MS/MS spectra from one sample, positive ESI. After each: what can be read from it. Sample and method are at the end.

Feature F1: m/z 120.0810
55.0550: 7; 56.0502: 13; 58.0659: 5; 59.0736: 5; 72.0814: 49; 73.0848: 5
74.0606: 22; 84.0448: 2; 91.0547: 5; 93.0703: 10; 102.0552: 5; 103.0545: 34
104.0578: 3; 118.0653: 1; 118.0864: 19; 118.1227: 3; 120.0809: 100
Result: Composition C8H10N+; not identified further. Retention time: 20 s.

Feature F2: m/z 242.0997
58.0658: 13 "C3H8N+"; 60.0815: 3; 70.0657: 3; 72.0812: 4; 84.0813: 10 "C5H10N+"; 87.0444: 3
104.0708: 3; 104.1073: 100 "C5H14NO+"; 112.0507: 86; 126.0662: 3; 128.1071: 4; 142.9480: 4
153.0521: 4; 180.9035: 4; 185.9597: 7; 196.0965: 4; 224.0889: 4; 240.1030: 4
242.0996: 93 "C9H17NNaO5+ precursor"
Result: Tentatively pantothenic acid, CC(C)(CO)C(O)C(=O)NCCC(=O)O (C9H17NO5, [M+Na]+). (p = 0.56). Retention time: 21 s.
Structure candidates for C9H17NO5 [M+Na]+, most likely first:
  pantothenic acid, CC(C)(CO)C(O)C(=O)NCCC(=O)O (0.56)
  none of these (0.44)

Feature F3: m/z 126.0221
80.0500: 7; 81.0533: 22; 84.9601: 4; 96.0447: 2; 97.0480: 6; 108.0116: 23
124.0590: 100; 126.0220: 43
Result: Composition C2H8NO3S+; not identified further. Much of the strong signal is not assigned to this ion. Retention time: 21 s.

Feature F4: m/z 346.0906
62.9824: 4; 81.0340: 23 "C5H5O+"; 84.0812: 5 "C5H10N+"; 104.1074: 3; 113.0001: 2; 122.0714: 22 "C6H8N3+"
126.0374: 3; 134.0321: 2; 136.0618: 100; 137.0662: 4; 142.9480: 2; 148.0038: 4
152.0564: 2; 158.9635: 2; 164.9299: 15; 169.9857: 12 "C2H5NO6P+"; 180.9038: 4; 196.8779: 3
198.8763: 5; 199.9903: 9; 200.9746: 3; 224.0142: 3; 229.1548: 2; 265.9752: 3
311.9269: 5; 330.0813: 2
Result: Ion formula probably C11H17N5O6P+. (p = 0.68). Retention time: 22 s.
Structure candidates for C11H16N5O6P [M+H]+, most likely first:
  COP(=O)(O)OCC1OC(n2cnc3c(N)ncnc32)CC1O (0.14)
  none of these (0.86)

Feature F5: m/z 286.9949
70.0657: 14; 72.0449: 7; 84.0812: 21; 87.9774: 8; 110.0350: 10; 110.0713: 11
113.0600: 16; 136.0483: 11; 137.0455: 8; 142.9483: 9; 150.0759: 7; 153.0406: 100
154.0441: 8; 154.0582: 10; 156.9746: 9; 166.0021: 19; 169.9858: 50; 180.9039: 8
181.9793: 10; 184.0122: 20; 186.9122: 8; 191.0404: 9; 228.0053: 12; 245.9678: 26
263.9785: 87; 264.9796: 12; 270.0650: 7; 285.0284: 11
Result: Low-mass fragments fit 84.0812 C5H10N+, 72.0449 C3H6NO+, 70.0657 C4H8N+. Formula: undetermined. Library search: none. Retention time: 22 s.

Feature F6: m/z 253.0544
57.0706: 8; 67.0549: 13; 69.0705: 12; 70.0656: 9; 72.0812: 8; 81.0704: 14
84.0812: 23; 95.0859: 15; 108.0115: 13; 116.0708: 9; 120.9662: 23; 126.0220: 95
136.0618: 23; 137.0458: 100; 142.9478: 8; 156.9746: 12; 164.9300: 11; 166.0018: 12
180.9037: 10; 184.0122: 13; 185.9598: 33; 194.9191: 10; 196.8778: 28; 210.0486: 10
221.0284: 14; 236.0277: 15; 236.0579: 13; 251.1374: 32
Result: Mass differences fit NH3 to 236.0277, CH4O to 221.0284. Low-mass fragments fit 95.0859 C7H11+, 81.0704 C6H9+, 69.0705 C5H9+, 67.0549 C5H7+, 57.0706 C4H9+. Formula: undetermined. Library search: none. Retention time: 22 s.

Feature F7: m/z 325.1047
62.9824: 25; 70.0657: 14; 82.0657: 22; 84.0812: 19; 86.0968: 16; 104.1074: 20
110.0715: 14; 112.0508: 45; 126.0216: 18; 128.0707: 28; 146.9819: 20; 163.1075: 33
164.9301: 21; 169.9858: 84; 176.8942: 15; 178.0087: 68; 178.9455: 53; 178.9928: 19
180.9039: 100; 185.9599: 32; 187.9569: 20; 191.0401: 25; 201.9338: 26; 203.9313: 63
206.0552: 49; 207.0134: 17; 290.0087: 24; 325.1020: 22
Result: Low-mass fragments fit 163.1075 C6H15N2O3+, 112.0508 C4H6N3O+, 110.0715 C5H8N3+, 104.1074 C5H14NO+, 86.0968 C5H12N+, 84.0812 C5H10N+, 82.0657 C5H8N+, 70.0657 C4H8N+. Formula: undetermined. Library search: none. Retention time: 22 s.

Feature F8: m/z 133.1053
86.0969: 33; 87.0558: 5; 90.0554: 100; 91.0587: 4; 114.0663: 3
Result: Ion C6H14NO2+, likely [M+H]+ of C6H13NO2; structure open. Class: Carboxylic acids and derivatives. What was isolated is the M+1 isotope of that ion. (p = 0.90). Retention time: 24 s.

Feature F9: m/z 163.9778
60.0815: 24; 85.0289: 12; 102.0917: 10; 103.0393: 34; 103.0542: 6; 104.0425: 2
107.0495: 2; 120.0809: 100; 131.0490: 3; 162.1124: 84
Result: Composition C2H7KNO3S+; not identified further. This ion alone may not settle the call. Much of the strong signal is not assigned to this ion. Retention time: 24 s.

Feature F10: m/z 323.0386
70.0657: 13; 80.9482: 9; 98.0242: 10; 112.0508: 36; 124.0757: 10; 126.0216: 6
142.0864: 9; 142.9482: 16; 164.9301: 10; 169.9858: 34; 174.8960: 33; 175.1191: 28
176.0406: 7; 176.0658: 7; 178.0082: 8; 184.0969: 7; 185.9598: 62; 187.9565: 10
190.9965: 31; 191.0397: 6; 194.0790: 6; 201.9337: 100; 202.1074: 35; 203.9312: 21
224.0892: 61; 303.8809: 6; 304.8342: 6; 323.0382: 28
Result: Mass differences fit C5H8O4 to 190.9965. Low-mass fragments fit 112.0508 C4H6N3O+, 98.0242 C4H4NO2+, 70.0657 C4H8N+. Formula: undetermined. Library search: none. Retention time: 24 s.

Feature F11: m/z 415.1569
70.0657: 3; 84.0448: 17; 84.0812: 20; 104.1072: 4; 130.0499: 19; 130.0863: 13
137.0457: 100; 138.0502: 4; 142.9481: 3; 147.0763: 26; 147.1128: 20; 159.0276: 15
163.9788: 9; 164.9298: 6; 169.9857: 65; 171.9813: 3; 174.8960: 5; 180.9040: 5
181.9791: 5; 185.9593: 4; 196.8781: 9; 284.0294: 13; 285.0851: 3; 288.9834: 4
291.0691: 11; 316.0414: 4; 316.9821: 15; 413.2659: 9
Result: Low-mass fragments fit 147.1128 C6H15N2O2+, 147.0763 C5H11N2O3+, 130.0499 C5H8NO3+, 84.0812 C5H10N+, 84.0448 C4H6NO+. Tentative formulas, best first: C15H23N6O8+ (69% of fragment height). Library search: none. Retention time: 24 s.

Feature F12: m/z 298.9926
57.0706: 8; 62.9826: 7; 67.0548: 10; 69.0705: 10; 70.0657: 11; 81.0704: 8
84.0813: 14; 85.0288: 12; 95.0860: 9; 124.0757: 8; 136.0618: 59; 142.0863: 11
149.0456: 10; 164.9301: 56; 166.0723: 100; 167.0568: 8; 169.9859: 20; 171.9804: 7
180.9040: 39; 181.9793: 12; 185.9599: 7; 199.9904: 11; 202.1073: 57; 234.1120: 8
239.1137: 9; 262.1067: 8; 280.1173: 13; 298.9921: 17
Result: Low-mass fragments fit 95.0860 C7H11+, 85.0288 C4H5O2+, 84.0813 C5H10N+, 81.0704 C6H9+, 70.0657 C4H8N+, 69.0705 C5H9+, 67.0548 C5H7+, 57.0706 C4H9+. Formula: undetermined. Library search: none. Retention time: 24 s.

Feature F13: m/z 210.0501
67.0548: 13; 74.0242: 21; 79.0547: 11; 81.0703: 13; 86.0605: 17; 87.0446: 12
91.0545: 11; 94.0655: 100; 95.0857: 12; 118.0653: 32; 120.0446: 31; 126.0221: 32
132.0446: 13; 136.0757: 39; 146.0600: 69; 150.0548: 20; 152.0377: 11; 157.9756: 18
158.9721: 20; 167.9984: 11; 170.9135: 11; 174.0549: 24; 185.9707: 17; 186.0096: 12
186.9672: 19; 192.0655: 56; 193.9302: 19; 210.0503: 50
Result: Low-mass fragments fit 87.0446 C4H7O2+, 86.0605 C4H8NO+, 74.0242 C2H4NO2+. Formula: undetermined. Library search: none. Retention time: 24 s.

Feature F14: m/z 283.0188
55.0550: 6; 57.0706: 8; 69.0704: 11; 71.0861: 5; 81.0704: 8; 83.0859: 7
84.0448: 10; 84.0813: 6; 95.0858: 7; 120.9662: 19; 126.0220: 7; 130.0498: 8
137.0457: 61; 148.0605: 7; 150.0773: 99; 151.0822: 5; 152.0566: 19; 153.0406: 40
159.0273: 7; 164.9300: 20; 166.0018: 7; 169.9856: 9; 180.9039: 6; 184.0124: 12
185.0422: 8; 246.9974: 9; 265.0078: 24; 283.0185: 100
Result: Ion C6H13NaO9P+, likely [M+Na]+ of C6H13O9P; structure open. Retention time: 25 s.

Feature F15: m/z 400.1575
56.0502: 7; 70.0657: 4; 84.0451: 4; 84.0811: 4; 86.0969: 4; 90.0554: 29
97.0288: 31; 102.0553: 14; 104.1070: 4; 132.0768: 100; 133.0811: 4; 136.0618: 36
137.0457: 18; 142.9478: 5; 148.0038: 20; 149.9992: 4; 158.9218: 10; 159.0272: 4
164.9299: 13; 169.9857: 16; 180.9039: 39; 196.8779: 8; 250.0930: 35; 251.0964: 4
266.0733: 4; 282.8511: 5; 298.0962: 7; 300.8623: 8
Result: Low-mass fragments fit 102.0553 C4H8NO2+, 97.0288 C5H5O2+, 90.0554 C3H8NO2+, 56.0502 C3H6N+. Formula: undetermined. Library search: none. Retention time: 25 s.

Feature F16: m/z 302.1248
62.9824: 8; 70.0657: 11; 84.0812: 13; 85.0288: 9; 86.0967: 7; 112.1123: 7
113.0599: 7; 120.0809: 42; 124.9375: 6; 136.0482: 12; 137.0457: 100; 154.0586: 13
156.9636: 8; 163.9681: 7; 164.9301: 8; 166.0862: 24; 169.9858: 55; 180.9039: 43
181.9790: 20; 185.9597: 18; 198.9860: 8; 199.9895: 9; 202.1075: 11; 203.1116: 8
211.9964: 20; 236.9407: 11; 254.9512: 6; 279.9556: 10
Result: Low-mass fragments fit 120.0809 C8H10N+, 112.1123 C7H14N+, 86.0967 C5H12N+, 85.0288 C4H5O2+, 84.0812 C5H10N+, 70.0657 C4H8N+. Formula: undetermined. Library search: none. Retention time: 25 s.

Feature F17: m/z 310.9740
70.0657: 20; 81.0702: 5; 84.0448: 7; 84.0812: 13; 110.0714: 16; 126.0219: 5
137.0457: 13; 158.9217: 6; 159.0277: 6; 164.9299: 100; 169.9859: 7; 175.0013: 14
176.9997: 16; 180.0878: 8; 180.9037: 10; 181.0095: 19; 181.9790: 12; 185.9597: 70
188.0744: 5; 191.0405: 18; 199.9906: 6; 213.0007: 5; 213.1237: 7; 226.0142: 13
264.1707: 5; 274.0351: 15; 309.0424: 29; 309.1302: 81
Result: Low-mass fragments fit 110.0714 C5H8N3+, 84.0812 C5H10N+, 84.0448 C4H6NO+, 70.0657 C4H8N+. Formula: undetermined. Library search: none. Retention time: 25 s.

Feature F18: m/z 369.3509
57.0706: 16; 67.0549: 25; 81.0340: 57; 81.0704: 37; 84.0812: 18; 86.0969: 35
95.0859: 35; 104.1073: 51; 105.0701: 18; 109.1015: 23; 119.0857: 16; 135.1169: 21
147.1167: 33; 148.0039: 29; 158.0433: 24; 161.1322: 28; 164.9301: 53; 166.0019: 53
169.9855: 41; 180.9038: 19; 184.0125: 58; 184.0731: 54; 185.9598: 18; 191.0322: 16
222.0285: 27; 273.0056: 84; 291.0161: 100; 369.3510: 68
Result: Low-mass fragments fit 161.1322 C12H17+, 147.1167 C11H15+, 135.1169 C10H15+, 119.0857 C9H11+, 109.1015 C8H13+, 105.0701 C8H9+, 104.1073 C5H14NO+, 95.0859 C7H11+, 86.0969 C5H12N+, 84.0812 C5H10N+, 81.0704 C6H9+, 81.0340 C5H5O+, 67.0549 C5H7+, 57.0706 C4H9+. Formula: undetermined. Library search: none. Retention time: 25 s.

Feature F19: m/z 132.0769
84.0448: 4; 86.0969: 34; 87.0558: 4; 90.0554: 100 "C3H8NO2+"; 91.0588: 4; 132.0768: 55 "C4H10N3O2+ precursor"
Result: Likely Creatine, CN(CC(=O)O)C(=N)N (C4H9N3O2, [M+H]+). Class: Carboxylic acids and derivatives. (p = 0.89). Retention time: 26 s.
Structure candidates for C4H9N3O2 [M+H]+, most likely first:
  Creatine, CN(CC(=O)O)C(=N)N (0.89)
  none of these (0.11)

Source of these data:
Sample origin: Mus musculus
MS platform: Q Exactive
Run details: material: heart slices; extract: methanol-water (1:1); treatment: vehicle; method: C8 column, positive mode, Q Exactive; latitude and longitude as deposited: 35.19 N, 97.44 W
Title: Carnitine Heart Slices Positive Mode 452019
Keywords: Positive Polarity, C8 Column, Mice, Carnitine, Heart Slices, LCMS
